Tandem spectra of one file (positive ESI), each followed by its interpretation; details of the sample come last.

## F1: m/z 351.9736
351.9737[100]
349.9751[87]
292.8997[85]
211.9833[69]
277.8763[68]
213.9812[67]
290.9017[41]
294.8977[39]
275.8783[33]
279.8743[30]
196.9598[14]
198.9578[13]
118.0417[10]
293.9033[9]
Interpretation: Likely inorganic or metal-containing ion. Eluted at 5.5 min.

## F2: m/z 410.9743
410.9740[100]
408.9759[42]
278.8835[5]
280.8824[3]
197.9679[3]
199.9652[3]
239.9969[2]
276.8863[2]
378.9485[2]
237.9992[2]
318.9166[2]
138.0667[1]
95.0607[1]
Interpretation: Likely inorganic or metal-containing ion. Eluted at 5.5 min.

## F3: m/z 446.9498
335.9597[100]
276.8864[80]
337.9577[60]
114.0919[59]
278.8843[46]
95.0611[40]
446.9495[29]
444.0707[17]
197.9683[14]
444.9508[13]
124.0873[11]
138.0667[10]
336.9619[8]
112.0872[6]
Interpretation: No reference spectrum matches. No confident formula. Small ions: 114.0919 C6H12NO+, 95.0611 C5H7N2+. Eluted at 5.5 min.

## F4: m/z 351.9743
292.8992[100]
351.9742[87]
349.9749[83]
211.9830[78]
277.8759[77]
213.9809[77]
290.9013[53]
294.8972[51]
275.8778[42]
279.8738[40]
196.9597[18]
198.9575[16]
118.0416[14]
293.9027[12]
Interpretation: Likely inorganic or metal-containing ion. Eluted at 5.5 min.

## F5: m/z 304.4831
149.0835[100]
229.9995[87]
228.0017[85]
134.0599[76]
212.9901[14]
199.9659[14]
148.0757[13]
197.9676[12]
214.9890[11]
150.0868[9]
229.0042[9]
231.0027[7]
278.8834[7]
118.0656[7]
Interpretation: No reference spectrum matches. No confident formula. Eluted at 5.5 min.

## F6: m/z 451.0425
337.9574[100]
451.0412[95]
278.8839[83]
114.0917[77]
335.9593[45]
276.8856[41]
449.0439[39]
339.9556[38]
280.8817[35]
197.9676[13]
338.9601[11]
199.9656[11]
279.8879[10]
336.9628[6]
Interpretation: Likely inorganic or metal-containing ion. Eluted at 5.5 min.

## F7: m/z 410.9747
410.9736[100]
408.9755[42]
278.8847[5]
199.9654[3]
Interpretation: Likely inorganic or metal-containing ion. This scan alone may not settle the call. Eluted at 5.5 min.

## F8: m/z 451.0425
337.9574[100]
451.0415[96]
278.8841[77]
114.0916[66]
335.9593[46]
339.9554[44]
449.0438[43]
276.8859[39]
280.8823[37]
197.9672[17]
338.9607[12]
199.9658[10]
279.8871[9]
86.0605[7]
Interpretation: Likely inorganic or metal-containing ion. Eluted at 5.5 min.

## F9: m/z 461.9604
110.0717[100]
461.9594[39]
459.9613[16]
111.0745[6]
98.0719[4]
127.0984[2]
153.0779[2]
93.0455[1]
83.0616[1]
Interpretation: Tentative composition C14H16Br2N5O3+. What was isolated is the M+2 isotope of that ion. Eluted at 5.5 min.

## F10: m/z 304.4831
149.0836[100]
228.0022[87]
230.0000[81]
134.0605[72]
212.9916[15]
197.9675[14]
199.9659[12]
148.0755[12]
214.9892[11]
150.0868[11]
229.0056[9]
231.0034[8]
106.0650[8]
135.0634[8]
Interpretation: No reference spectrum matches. No confident formula. Eluted at 5.6 min.

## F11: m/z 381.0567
95.0609[100] C5H7N2+ (piece *CCc1c[nH]cn1)
381.0563[95] precursor
138.0663[27] C6H8N3O+ (piece *C(=O)NCCc1c[nH]cn1)
112.0875[26] C5H10N3+ (piece *NCCc1c[nH]cn1)
198.9753[21] C8H8BrO+ (piece *Cc1ccc(OC)c(Br)c1)
200.9738[16]
96.0643[5]
Interpretation: [M+H]+ of C15H17BrN4O3, probably COc1ccc(CC(=NO)C(=O)NCCc2c[nH]cn2)cc1Br. Eluted at 5.6 min.
Candidates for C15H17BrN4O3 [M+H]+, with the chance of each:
- COc1ccc(CC(=NO)C(=O)NCCc2c[nH]cn2)cc1Br (0.76)
- none of these (0.24)

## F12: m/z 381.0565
95.0611[100] C5H7N2+ (piece *CCc1c[nH]cn1)
381.0564[81] precursor
138.0665[22] C6H8N3O+ (piece *C(=O)NCCc1c[nH]cn1)
112.0874[20] C5H10N3+ (piece *NCCc1c[nH]cn1)
198.9757[19] C8H8BrO+ (piece *Cc1ccc(OC)c(Br)c1)
200.9739[14]
96.0643[5]
82.0534[3]
68.0505[3]
126.0659[2]
251.9660[2]
186.9589[2]
363.0455[2]
253.9654[2]
Interpretation: [M+H]+ of C15H17BrN4O3, probably COc1ccc(CC(=NO)C(=O)NCCc2c[nH]cn2)cc1Br. Eluted at 5.6 min.
Candidates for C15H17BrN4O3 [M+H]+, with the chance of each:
- COc1ccc(CC(=NO)C(=O)NCCc2c[nH]cn2)cc1Br (0.76)
- none of these (0.24)

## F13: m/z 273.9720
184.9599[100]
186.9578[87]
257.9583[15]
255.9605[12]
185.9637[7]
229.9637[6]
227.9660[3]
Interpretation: Likely inorganic or metal-containing ion. Eluted at 5.7 min.

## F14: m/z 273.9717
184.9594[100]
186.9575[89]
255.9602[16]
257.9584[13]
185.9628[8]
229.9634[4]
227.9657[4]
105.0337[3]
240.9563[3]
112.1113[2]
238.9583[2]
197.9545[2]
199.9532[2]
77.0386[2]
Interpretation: Likely inorganic or metal-containing ion. Eluted at 5.7 min.

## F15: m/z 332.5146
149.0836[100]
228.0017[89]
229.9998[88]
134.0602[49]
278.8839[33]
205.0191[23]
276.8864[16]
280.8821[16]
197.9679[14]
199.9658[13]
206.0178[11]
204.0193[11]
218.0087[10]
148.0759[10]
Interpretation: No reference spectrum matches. No confident formula. Eluted at 5.8 min.

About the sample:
Sample origin: Pseudoceratina (sponge)
Study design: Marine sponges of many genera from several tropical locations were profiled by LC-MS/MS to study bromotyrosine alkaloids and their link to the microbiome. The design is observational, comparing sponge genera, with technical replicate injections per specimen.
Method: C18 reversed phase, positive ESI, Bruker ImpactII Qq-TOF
Extract: dichloromethane-methanol (1:1)
Material: frozen sponge tissue
Project: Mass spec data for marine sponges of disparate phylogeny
